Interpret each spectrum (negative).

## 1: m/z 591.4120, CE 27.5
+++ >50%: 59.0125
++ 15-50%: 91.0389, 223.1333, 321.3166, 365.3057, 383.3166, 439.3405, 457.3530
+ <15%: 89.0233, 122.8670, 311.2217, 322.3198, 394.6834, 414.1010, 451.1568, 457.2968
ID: Ranked ion formulas (unconfirmed): C32H55N4O6- (82% of fragment height).

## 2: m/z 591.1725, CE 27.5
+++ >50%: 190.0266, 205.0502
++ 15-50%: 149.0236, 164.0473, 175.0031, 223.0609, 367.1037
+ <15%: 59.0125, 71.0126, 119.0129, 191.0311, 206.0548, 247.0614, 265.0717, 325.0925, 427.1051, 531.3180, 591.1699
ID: Tentatively Disinapoyl Hexoside, COc1cc(C=CC(=O)OC2OC(CO)C(O)C(O)C2OC(=O)C=Cc2cc(OC)c(O)c(OC)c2)cc(OC)c1O or a related isomer (C28H32O14, [M-H]-).
Fragment ions: 591.1699 C28H31O14- precursor | 427.1051 C22H19O9- | 367.1037 C17H19O9- | 325.0925 C15H17O8- | 265.0717 C13H13O6- | 247.0614 C13H11O5- | 223.0609 C11H11O5- | 205.0502 C11H9O4- | 190.0266 C10H6O4-• | 164.0473 C9H8O3-• | 149.0236 C8H5O3-
Ranked candidates for C28H32O14 [M-H]-: Disinapoyl Hexoside, COc1cc(C=CC(=O)OC2OC(CO)C(O)C(O)C2OC(=O)C=Cc2cc(OC)c(O)c(OC)c2)cc(OC)c1O (59%) | COc1cc(C=CC(=O)OC2OC(CO)C(O)C(OC(=O)C=Cc3cc(OC)c(O)c(OC)c3)C2O)cc(OC)c1O (5%) | COc1cc(C=CC(=O)OCC2OC(OC(=O)C=Cc3cc(OC)c(O)c(OC)c3)C(O)C(O)C2O)cc(OC)c1O (3%) | none of these (33%)

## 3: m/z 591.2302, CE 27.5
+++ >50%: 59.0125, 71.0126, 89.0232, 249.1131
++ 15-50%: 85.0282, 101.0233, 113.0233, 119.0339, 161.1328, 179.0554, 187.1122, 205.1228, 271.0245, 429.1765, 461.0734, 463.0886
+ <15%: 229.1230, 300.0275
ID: Precursor loses C6H10O5 to 429.1765.

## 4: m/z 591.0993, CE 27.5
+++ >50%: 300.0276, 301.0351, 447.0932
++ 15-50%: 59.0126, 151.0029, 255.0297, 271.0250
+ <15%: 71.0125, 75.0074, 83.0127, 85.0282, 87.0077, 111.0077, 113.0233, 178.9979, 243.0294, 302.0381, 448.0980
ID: Ion C26H23O16-, likely [M-H]- of C26H24O16; structure open.
Fragment ions: 447.0932 C21H19O11- | 301.0351 C15H9O7- | 300.0276 C15H8O7-• | 243.0294 C13H7O5-

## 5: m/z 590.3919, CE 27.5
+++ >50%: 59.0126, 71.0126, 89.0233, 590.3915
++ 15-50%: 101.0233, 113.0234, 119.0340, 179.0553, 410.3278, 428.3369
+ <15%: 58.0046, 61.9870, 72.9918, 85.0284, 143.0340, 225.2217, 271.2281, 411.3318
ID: Precursor loses C6H12O6 to 410.3278.

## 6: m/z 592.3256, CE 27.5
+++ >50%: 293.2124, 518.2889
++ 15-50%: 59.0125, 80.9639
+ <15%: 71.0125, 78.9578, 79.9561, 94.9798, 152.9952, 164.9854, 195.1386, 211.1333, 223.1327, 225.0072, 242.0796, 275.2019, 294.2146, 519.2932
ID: Tentatively the lipid LPC 18:3;O (C26H48NO8P, [M+CH3COO]-).
Fragment ions: 518.2889 C25H45NO8P- (loss of C3H6O2) | 293.2124 C18H29O3- | 275.2019 C18H27O2- | 242.0796 C7H17NO6P- | 211.1333 C12H19O3- | 195.1386 C12H19O2- | 152.9952 C3H6O5P-

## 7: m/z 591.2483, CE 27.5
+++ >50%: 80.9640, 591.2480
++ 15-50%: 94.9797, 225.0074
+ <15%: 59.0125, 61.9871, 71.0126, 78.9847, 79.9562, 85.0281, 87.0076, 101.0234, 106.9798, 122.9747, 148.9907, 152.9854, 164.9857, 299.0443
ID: Ion C27H43O12S-, likely [M-H]- of C27H44O12S; structure open.

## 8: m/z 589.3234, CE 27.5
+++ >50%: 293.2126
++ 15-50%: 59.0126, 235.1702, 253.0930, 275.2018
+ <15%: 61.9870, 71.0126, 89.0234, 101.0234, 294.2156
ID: Tentatively the lipid MGMG 19:3;O (C28H48O10, [M+HCOO]-).
Fragment ions: 293.2126 C18H29O3- | 275.2018 C18H27O2- | 253.0930 C9H17O8- | 235.1702 C15H23O2-

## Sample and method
Source given for the study: Albizia julibrissin
Instrument: Q Exactive
Data set: Reference metabolome of Albizia julibrissin, several tissues, redundant spectra removed
